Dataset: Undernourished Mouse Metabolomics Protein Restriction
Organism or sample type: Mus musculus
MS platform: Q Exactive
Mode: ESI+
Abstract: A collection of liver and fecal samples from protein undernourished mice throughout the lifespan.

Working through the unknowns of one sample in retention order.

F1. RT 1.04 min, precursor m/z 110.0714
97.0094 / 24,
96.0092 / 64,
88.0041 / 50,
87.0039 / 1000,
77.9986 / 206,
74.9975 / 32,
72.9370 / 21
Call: Ion formula C5H8N3+; adduct and structure open. A better scan would help confirm this. Some main peaks are unassigned, so the spectrum may be mixed.

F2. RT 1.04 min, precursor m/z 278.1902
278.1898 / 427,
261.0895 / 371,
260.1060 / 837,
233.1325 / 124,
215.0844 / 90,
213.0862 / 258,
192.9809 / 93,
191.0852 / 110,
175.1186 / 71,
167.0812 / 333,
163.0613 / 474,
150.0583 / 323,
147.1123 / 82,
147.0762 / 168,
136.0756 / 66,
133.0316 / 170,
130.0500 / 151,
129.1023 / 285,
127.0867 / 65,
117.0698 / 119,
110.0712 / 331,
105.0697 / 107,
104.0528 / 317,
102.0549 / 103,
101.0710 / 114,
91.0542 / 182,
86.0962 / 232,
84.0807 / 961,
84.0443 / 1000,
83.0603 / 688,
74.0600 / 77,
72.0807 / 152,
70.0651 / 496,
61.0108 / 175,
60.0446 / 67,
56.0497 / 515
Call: Ion formula C20H24N+; adduct and structure open. A better scan would help confirm this. Some main peaks are unassigned, so the spectrum may be mixed.

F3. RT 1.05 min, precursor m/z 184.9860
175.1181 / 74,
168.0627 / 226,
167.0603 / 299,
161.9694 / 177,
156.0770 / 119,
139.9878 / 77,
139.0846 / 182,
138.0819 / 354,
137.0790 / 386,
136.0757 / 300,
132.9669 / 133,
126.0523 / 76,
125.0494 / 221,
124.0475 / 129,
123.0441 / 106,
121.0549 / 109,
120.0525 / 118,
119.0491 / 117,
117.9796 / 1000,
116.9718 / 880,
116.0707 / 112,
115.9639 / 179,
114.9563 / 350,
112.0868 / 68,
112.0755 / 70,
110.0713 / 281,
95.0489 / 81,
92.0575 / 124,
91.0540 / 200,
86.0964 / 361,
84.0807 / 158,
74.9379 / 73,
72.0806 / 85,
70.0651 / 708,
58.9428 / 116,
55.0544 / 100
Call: Likely siloxane background ion. A better scan would help confirm this. (p = 0.93)

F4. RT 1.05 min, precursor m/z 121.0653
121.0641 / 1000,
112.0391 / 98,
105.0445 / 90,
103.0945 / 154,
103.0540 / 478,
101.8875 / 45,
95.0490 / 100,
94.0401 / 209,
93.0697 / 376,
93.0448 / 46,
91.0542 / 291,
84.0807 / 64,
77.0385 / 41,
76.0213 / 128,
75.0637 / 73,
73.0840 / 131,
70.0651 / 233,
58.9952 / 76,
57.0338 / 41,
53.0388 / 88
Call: Neutral losses: H2O to 103.0540, CO to 93.0697, CH2O to 91.0542. By mass alone: 103.0540 C8H7+, 95.0490 C6H7O+, 94.0401 C4H4N3+, 93.0697 C7H9+, 93.0448 C5H5N2+, 91.0542 C7H7+, 77.0385 C6H5+, 53.0388 C4H5+. Possible markers: 91.0542 (benzyl or tropylium).

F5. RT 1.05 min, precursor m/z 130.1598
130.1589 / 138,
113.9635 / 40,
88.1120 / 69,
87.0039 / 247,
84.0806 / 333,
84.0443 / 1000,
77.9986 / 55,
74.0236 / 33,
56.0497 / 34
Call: By mass alone: 88.1120 C5H14N+.

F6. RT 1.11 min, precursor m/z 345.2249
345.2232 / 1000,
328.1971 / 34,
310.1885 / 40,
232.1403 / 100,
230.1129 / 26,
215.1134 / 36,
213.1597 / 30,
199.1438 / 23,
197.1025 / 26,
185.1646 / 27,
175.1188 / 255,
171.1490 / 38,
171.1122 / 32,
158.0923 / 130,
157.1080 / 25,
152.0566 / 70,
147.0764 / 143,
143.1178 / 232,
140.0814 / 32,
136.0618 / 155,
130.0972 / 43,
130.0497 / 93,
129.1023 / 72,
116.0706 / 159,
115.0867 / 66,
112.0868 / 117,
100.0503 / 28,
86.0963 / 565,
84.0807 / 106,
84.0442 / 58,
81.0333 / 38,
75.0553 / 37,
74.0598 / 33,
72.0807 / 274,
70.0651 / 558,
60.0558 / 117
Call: [M+H]+ of C14H28N6O4; a weak lead is Gly-Ile-Arg, CCC(C)C(NC(=O)CN)C(=O)NC(CCCN=C(N)N)C(=O)O or something close to it. Class: Polypeptides. (p = 0.51).
Fragment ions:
70.0651 C4H8N+
72.0807 C4H10N+
74.0598 C3H8NO+
75.0553 C2H7N2O+
81.0333 C5H5O+
84.0442 C4H6NO+
84.0807 C5H10N+
86.0963 C5H12N+
100.0503 C3H6N3O+
112.0868 C5H10N3+
115.0867 C5H11N2O+
116.0706 C5H10NO2+
129.1023 C6H13N2O+
130.0497 C5H8NO3+
130.0972 C5H12N3O+
136.0618 C5H6N5+
140.0814 C6H10N3O+
143.1178 C7H15N2O+
147.0764 C5H11N2O3+
152.0566 C5H6N5O+
157.1080 C6H13N4O+
158.0923 C6H12N3O2+
171.1122 C8H15N2O2+
171.1490 C9H19N2O+
175.1188 C6H15N4O2+
185.1646 C10H21N2O+
197.1025 C8H13N4O2+
199.1438 C10H19N2O2+
213.1597 C11H21N2O2+
215.1134 C8H15N4O3+
230.1129 C9H16N3O4+
232.1403 C8H18N5O3+
328.1971 C14H26N5O4+
345.2232 C14H29N6O4+ (precursor)

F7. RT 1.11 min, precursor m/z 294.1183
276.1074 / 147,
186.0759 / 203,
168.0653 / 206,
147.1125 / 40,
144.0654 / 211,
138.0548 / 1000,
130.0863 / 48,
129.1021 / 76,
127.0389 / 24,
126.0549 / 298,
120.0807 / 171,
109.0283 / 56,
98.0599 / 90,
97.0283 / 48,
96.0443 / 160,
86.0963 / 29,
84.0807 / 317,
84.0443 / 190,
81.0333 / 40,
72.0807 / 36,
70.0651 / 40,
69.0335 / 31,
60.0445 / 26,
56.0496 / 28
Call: Likely N-Acetylmuramic Acid, CC(=O)NC1C(O)OC(CO)C(O)C1OC(C)C(=O)O or a close isomer (C11H19NO8, [M+H]+). Class: Organooxygen compounds. (p = 0.87).
Structure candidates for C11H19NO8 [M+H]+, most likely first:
62% N-Acetylmuramic Acid, CC(=O)NC1C(O)OC(CO)C(O)C1OC(C)C(=O)O
38% something else
Fragment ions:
70.0651 C4H8N+
81.0333 C5H5O+
84.0443 C4H6NO+
84.0807 C5H10N+
96.0443 C5H6NO+
97.0283 C5H5O2+
98.0599 C5H8NO+
109.0283 C6H5O2+
120.0807 C8H10N+
126.0549 C6H8NO2+
130.0863 C6H12NO2+
138.0548 C7H8NO2+
144.0654 C6H10NO3+
168.0653 C8H10NO3+
186.0759 C8H12NO4+
276.1074 C11H18NO7+

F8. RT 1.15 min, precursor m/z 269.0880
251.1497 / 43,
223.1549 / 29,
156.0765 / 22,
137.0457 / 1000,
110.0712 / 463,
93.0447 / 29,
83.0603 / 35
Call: Tentatively Inosine, O=c1nc[nH]c2c1ncn2C1OC(CO)C(O)C1O (C10H12N4O5, [M+H]+). A better scan would help confirm this. (p = 0.65).
Structure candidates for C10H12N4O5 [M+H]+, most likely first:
65% Inosine, O=c1nc[nH]c2c1ncn2C1OC(CO)C(O)C1O
3% Allopurinol riboside, OCC1OC(n2ncc3c(O)ncnc32)C(O)C1O
32% something else
Fragment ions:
110.0712 C5H8N3+
137.0457 C5H5N4O+

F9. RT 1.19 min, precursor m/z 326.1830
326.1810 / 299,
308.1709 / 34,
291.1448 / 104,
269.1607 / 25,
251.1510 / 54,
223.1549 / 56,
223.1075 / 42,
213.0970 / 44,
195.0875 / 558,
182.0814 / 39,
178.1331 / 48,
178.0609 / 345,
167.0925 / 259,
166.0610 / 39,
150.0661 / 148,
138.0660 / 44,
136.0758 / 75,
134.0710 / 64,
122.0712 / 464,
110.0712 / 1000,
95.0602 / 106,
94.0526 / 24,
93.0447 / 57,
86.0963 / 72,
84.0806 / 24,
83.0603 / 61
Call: [M+H]+ of C14H23N5O4; a weak lead is CCC(C)C(NC(=O)C(Cc1cnc[nH]1)NC(=O)CN)C(=O)O or something close to it. (p = 0.51).
Structure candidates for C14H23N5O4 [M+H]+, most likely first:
11% CC(C)CC(NC(=O)C(Cc1cnc[nH]1)NC(=O)CN)C(=O)O
7% CCC(C)C(NC(=O)C(Cc1cnc[nH]1)NC(=O)CN)C(=O)O
82% something else
Fragment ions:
83.0603 C4H7N2+
86.0963 C5H12N+
93.0447 C5H5N2+
95.0602 C5H7N2+
110.0712 C5H8N3+
122.0712 C6H8N3+
134.0710 C7H8N3+
136.0758 C8H10NO+
138.0660 C6H8N3O+
150.0661 C7H8N3O+
167.0925 C7H11N4O+
178.0609 C8H8N3O2+
178.1331 C10H16N3+
195.0875 C8H11N4O2+
223.1075 C11H15N2O3+
223.1549 C11H19N4O+
291.1448 C14H19N4O3+
326.1810 C14H24N5O4+ (precursor)

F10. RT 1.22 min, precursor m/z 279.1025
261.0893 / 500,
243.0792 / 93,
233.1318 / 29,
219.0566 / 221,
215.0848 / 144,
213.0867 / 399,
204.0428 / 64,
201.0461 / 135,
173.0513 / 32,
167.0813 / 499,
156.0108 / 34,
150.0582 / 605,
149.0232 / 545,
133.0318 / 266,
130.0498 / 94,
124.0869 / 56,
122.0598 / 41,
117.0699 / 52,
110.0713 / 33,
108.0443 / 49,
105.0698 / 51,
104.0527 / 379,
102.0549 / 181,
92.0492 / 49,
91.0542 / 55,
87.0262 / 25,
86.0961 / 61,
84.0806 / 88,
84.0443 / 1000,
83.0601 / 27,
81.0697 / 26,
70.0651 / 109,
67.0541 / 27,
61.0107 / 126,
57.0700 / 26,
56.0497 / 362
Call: By mass alone: 130.0498 C5H8NO3+, 124.0869 C6H10N3+, 117.0699 C9H9+, 105.0698 C8H9+, 102.0549 C4H8NO2+, 91.0542 C7H7+, 86.0961 C5H12N+, 84.0806 C5H10N+, 84.0443 C4H6NO+, 70.0651 C4H8N+, 56.0497 C3H6N+. Possible markers: 84.0443 (glutamate or glutamine fragment).

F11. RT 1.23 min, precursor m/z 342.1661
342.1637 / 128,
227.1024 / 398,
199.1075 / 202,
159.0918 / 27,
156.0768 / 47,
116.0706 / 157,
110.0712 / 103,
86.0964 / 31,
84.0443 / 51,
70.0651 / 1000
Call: Likely Pro-Glu-Pro, O=C(O)CCC(NC(=O)C1CCCN1)C(=O)N1CCCC1C(=O)O or a close isomer (C15H23N3O6, [M+H]+). Class: Polypeptides. (p = 0.73).
Structure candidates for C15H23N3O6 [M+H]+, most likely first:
73% Pro-Glu-Pro, O=C(O)CCC(NC(=O)C1CCCN1)C(=O)N1CCCC1C(=O)O
27% something else
Fragment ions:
70.0651 C4H8N+
84.0443 C4H6NO+
110.0712 C5H8N3+
116.0706 C5H10NO2+
156.0768 C6H10N3O2+
199.1075 C9H15N2O3+
227.1024 C10H15N2O4+
342.1637 C15H24N3O6+ (precursor)

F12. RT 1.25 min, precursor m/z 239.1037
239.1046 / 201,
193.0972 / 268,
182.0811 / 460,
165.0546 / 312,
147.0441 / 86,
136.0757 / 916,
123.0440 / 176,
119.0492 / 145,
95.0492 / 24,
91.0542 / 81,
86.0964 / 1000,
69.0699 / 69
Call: Likely Gly-Tyr, NCC(=O)NC(Cc1ccc(O)cc1)C(=O)O or a close isomer (C11H14N2O4, [M+H]+). Class: Carboxylic acids and derivatives. A better scan would help confirm this. (p = 0.83).
Structure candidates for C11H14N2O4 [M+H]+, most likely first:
83% Gly-Tyr, NCC(=O)NC(Cc1ccc(O)cc1)C(=O)O
17% something else
Fragment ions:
69.0699 C5H9+
86.0964 C5H12N+
91.0542 C7H7+
119.0492 C8H7O+
123.0440 C7H7O2+
136.0757 C8H10NO+
147.0441 C9H7O2+
165.0546 C9H9O3+
182.0811 C9H12NO3+
193.0972 C10H13N2O2+
239.1046 C11H15N2O4+ (precursor)

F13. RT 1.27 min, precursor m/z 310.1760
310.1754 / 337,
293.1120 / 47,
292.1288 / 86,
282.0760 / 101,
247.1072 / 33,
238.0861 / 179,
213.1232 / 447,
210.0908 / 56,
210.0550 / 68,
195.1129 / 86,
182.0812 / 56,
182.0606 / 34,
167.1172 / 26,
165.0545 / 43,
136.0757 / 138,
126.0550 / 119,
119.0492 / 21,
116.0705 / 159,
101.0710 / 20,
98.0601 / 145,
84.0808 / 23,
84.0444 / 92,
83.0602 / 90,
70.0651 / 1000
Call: Likely Pro-Pro-Pro, O=C(O)C1CCCN1C(=O)C1CCCN1C(=O)C1CCCN1 or a close isomer (C15H23N3O4, [M+H]+). Class: Polypeptides. (p = 0.76).
Structure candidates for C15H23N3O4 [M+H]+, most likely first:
76% Pro-Pro-Pro, O=C(O)C1CCCN1C(=O)C1CCCN1C(=O)C1CCCN1
24% something else
Fragment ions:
70.0651 C4H8N+
83.0602 C4H7N2+
84.0444 C4H6NO+
98.0601 C5H8NO+
116.0705 C5H10NO2+
126.0550 C6H8NO2+
136.0757 C8H10NO+
165.0545 C9H9O3+
182.0812 C9H12NO3+
195.1129 C10H15N2O2+
210.0908 C14H12NO+
213.1232 C10H17N2O3+
310.1754 C15H24N3O4+ (precursor)

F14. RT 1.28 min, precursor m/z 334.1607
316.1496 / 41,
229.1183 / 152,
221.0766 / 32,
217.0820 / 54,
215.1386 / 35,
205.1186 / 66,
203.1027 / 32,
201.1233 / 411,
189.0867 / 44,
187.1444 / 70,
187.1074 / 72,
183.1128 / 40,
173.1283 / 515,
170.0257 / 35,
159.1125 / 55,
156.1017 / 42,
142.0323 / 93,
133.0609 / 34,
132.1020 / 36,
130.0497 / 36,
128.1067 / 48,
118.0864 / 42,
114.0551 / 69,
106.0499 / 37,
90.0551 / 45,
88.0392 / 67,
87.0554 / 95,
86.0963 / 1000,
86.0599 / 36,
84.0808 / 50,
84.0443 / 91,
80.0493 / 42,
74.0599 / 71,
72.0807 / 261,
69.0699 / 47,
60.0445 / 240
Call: Likely formula C13H23N3O7 ([M+H]+, ion C13H24N3O7+). (p = 0.96).
Structure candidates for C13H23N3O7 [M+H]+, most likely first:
11% Ser-Leu-Asp, CC(C)CC(NC(=O)C(N)CO)C(=O)NC(CC(=O)O)C(=O)O
3% Ser-Ile-Asp, CCC(C)C(NC(=O)C(N)CO)C(=O)NC(CC(=O)O)C(=O)O
86% something else
Fragment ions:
60.0445 C2H6NO+
69.0699 C5H9+
72.0807 C4H10N+
74.0599 C3H8NO+
80.0493 C5H6N+
84.0443 C4H6NO+
84.0808 C5H10N+
86.0963 C5H12N+
87.0554 C3H7N2O+
88.0392 C3H6NO2+
90.0551 C3H8NO2+
114.0551 C5H8NO2+
118.0864 C5H12NO2+
128.1067 C7H14NO+
156.1017 C8H14NO2+
159.1125 C7H15N2O2+
173.1283 C8H17N2O2+
187.1074 C8H15N2O3+
187.1444 C9H19N2O2+
189.0867 C7H13N2O4+
201.1233 C9H17N2O3+
205.1186 C8H17N2O4+
217.0820 C8H13N2O5+
229.1183 C10H17N2O4+
316.1496 C13H22N3O6+

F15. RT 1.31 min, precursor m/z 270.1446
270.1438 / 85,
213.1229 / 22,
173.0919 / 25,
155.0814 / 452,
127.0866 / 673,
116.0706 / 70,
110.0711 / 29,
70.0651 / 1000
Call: Likely Gly-Pro-Pro, NCC(=O)N1CCCC1C(=O)N1CCCC1C(=O)O or a close isomer (C12H19N3O4, [M+H]+). Class: Polypeptides. (p = 0.81).
Structure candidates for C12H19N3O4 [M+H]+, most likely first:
81% Gly-Pro-Pro, NCC(=O)N1CCCC1C(=O)N1CCCC1C(=O)O
19% something else
Fragment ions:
70.0651 C4H8N+
116.0706 C5H10NO2+
127.0866 C6H11N2O+
155.0814 C7H11N2O2+
270.1438 C12H20N3O4+ (precursor)

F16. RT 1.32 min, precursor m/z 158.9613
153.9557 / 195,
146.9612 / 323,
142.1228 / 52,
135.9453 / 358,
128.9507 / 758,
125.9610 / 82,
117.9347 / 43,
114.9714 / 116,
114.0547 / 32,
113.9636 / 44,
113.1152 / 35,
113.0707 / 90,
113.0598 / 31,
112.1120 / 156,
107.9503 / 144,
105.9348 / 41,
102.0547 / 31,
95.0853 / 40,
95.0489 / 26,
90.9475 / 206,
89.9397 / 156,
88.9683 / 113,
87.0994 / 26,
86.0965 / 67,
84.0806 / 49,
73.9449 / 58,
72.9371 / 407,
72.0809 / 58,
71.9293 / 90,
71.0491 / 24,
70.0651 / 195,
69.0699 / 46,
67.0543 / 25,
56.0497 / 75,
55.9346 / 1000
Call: Likely inorganic or metal-containing ion. (p = 0.80)
